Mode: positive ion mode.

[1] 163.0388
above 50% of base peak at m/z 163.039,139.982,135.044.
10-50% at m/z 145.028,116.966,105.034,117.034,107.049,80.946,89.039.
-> Ion C9H7O3+, likely [M+H]+ of C9H6O3; structure open. Retention 1.8 min.

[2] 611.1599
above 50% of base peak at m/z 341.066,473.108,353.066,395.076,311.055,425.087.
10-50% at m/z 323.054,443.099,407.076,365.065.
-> Ion formula C27H31O16+; adduct and structure open. Retention 2.0 min.

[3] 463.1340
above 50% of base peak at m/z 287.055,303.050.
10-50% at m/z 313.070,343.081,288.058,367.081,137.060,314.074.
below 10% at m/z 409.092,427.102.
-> Formula candidates: C21H23N2O10+ (86% of fragment height). The first would be C21H22N2O10 as [M+H]+. If C21H23N2O10+: peaks explained: 367.081 C20H15O7+, 343.081 C18H15O7+, 313.070 C17H13O6+, 303.050 C15H11O7+, 287.055 C15H11O6+, 137.060 C8H9O2+. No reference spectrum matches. Retention 2.6 min.

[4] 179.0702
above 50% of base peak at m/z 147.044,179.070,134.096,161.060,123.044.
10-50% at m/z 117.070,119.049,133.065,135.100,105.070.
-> [M+H]+ of C10H10O3; probably Coniferyl aldehyde, COc1cc(C=CC=O)ccc1O or a near isomer. (p = 0.81). Retention 2.8 min.
Peak assignments: m/z 105.070 C8H9+ (loss of C2H2O3); m/z 117.070 C9H9+ (loss of CH2O3); m/z 119.049 C8H7O+ (loss of C2H4O2); m/z 123.044 C7H7O2+ (loss of C3H4O); m/z 133.065 C9H9O+ (loss of CH2O2); m/z 147.044 C9H7O2+ (loss of CH4O); m/z 161.060 C10H9O2+ (loss of H2O); m/z 179.070 precursor
Structure candidates for C10H10O3 [M+H]+, most likely first: 44% Coniferyl aldehyde, COc1cc(C=CC=O)ccc1O; 21% Methyl 4-hydroxycinnamate, COC(=O)C=Cc1ccc(O)cc1; 4% 3-(3-hydroxy-4-methoxyphenyl)prop-2-enal, COc1ccc(C=CC=O)cc1O; 31% not listed

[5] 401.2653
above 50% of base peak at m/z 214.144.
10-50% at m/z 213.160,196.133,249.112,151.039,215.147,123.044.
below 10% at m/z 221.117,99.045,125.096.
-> Fragments with one fitting formula: 125.096 C8H13O+, 123.044 C7H7O2+, 99.045 C5H7O2+. Formula candidates: C20H37N2O6+ (77% of fragment height). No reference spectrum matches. Retention 3.2 min.

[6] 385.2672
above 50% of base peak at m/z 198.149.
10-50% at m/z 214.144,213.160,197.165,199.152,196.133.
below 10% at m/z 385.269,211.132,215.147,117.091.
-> Fragments with one fitting formula: 117.091 C6H13O2+. No confident formula. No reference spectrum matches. Retention 3.3 min.

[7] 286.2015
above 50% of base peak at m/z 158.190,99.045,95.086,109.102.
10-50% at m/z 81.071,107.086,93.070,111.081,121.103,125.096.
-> Ion formula C15H28NO4+; adduct and structure open. Retention 4.3 min.

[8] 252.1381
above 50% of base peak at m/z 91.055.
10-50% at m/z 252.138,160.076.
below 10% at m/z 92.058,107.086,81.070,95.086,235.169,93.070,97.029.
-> Ion C17H18NO+, likely [M+H]+ of C17H17NO; structure open. (p = 0.83). Retention 4.3 min.
Peak assignments: m/z 81.070 C6H9+ (loss of C11H9NO); m/z 91.055 C7H7+ (loss of C10H11NO); m/z 93.070 C7H9+ (loss of C10H9NO); m/z 95.086 C7H11+ (loss of C10H7NO); m/z 107.086 C8H11+ (loss of C9H7NO); m/z 160.076 C10H10NO+ (loss of C7H8); m/z 252.138 precursor

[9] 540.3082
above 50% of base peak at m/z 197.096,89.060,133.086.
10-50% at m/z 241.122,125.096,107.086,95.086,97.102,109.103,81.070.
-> Formula candidates: C28H47NO7P+ (87% of fragment height). The first would be C28H46NO7P as [M+H]+. If C28H47NO7P+: fragments: 241.122 C16H17O2+, 197.096 C14H13O+, 125.096 C8H13O+, 107.086 C8H11+, 97.102 C7H13+, 95.086 C7H11+, 81.070 C6H9+. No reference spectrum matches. Retention 4.5 min.

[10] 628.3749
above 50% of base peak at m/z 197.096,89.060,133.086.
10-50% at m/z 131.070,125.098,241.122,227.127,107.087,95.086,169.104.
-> Fragments with one fitting formula: 133.086 C6H13O3+, 131.070 C6H11O3+, 95.086 C7H11+, 89.060 C4H9O2+. No confident formula. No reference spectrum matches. Retention 4.5 min.

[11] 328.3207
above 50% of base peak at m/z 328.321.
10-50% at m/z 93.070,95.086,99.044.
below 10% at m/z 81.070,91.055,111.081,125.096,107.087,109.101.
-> Best ion formula, uncertain: C20H42NO2+. This scan alone may not settle the call. (p = 0.82). Retention 4.6 min.
Peak assignments: m/z 81.070 C6H9+; m/z 91.055 C7H7+; m/z 93.070 C7H9+; m/z 95.086 C7H11+; m/z 99.044 C5H7O2+; m/z 109.101 C8H13+; m/z 111.081 C7H11O+; m/z 125.096 C8H13O+; m/z 328.321 precursor

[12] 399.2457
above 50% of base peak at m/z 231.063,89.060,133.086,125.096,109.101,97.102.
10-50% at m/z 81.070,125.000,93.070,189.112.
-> Fragments with one fitting formula: 133.086 C6H13O3+, 125.096 C8H13O+, 109.101 C8H13+, 97.102 C7H13+, 93.070 C7H9+, 89.060 C4H9O2+, 81.070 C6H9+. No confident formula. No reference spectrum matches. Retention 5.0 min.

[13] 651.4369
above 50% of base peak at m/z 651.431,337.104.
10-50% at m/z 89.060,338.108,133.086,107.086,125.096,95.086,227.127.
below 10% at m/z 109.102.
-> Fragments with one fitting formula: 133.086 C6H13O3+, 125.096 C8H13O+, 109.102 C8H13+, 107.086 C8H11+, 95.086 C7H11+, 89.060 C4H9O2+. No confident formula. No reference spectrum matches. Retention 5.1 min.

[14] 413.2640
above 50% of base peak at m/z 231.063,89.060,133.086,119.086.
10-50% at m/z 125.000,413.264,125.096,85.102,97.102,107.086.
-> Fragments with one fitting formula: 133.086 C6H13O3+, 125.096 C8H13O+, 119.086 C9H11+, 107.086 C8H11+, 97.102 C7H13+, 89.060 C4H9O2+, 85.102 C6H13+. No confident formula. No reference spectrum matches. Retention 5.1 min.

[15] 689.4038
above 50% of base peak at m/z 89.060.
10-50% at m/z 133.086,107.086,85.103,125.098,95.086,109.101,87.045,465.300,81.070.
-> Fragments with one fitting formula: 133.086 C6H13O3+, 109.101 C8H13+, 107.086 C8H11+, 95.086 C7H11+, 89.060 C4H9O2+, 87.045 C4H7O2+, 81.070 C6H9+. Formula candidates: C34H61N2O10S+ (86% of fragment height). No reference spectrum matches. Retention 5.2 min.

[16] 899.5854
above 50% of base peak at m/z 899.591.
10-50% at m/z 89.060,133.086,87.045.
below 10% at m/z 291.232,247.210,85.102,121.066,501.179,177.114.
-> Fragments with one fitting formula: 133.086 C6H13O3+, 89.060 C4H9O2+, 87.045 C4H7O2+, 85.102 C6H13+. No confident formula. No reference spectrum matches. Retention 5.3 min.

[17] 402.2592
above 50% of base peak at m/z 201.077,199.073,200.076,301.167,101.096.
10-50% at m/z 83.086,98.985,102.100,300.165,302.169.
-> Fragments with one fitting formula: 101.096 C6H13O+, 83.086 C6H11+. No confident formula. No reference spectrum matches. Retention 5.4 min.

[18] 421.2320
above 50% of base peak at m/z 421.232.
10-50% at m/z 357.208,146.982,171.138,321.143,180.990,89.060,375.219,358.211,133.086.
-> Best ion formula, uncertain: C18H39NaO7P+. Retention 6.1 min.

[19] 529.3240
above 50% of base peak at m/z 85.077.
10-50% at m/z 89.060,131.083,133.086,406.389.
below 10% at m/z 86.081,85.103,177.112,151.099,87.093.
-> Fragments with one fitting formula: 133.086 C6H13O3+, 89.060 C4H9O2+, 85.077 C4H9N2+. Formula candidates: C28H46N2NaO6+ (57% of fragment height). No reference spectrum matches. Retention 6.1 min.

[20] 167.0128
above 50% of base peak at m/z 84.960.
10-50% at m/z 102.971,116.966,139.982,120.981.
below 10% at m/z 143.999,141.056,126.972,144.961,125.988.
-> Reads as inorganic or metal-containing ion. (p = 0.80). Retention 9.0 min.

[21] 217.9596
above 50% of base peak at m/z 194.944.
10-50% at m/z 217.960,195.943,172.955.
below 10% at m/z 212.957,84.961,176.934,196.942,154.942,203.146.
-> Reads as inorganic or metal-containing ion. (p = 0.80). Retention 9.0 min.

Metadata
Listed for the study as a whole: Homo sapiens, environmental samples
Instrument: Orbitrap (Q-Exactive)
Preparation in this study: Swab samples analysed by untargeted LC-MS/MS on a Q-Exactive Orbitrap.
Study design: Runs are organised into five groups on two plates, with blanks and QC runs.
Material: swab
Accession: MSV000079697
